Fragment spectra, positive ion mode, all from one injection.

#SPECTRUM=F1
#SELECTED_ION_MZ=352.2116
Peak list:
110.063|17,
114.055|45 = C5H8NO2+,
121.029|19 = C7H5O2+,
136.041|19 = C7H6NO2+,
152.070|51 = C8H10NO2+,
197.153|31 = C12H21O2+,
198.074|22,
239.165|36 = C14H23O3+,
263.161|27,
288.194|16 = C18H26NO2+ loss of CH2O2 + H2O,
289.181|24 = C18H25O3+ loss of CH5NO2,
291.192|16,
306.207|100 = C18H28NO3+ loss of CH2O2,
352.215|48 = precursor
Assignment: Ion formula probably C19H30NO5+. Confidence 0.83. Elutes at 5.1 min.

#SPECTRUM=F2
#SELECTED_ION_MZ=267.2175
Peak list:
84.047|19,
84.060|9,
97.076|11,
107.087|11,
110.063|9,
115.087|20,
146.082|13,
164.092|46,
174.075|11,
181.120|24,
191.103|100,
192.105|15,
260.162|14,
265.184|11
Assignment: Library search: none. Formula: undetermined. Fragments with one fitting formula: 115.087 C5H11N2O+, 107.087 C8H11+. Elutes at 5.4 min.

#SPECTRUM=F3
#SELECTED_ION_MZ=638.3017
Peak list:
98.984|9,
117.055|50 = C5H9O3+,
155.011|54,
155.070|100 = C8H11O3+,
173.081|24 = C8H13O4+,
211.036|14,
229.049|11 = C13H9O4+,
234.978|16,
241.107|17 = C12H17O5+,
253.049|19 = C15H9O4+,
259.115|19 = C12H19O6+,
291.005|11,
297.242|50 = C18H33O3+,
315.252|35 = C18H35O4+
Assignment: Likely CC(O)CC(=O)OC(C)CC(=O)OC(C)CC(=O)OC(C)CC(=O)OC(C)CC(=O)OC(C)CC(=O)OC(C)CC(=O)O (C28H44O15, [M+NH4]+). Likely class: Carboxylic acids and derivatives. This ion alone may not settle the call. Confidence 0.75. Elutes at 5.4 min.

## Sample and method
Source given for the study: environmental samples
Instrument: maXis
Preparation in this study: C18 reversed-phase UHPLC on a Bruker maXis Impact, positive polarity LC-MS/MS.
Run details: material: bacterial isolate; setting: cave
Title: Cave Bacteria Metabolic Profiling
Tags: Cave Bacteria
MassIVE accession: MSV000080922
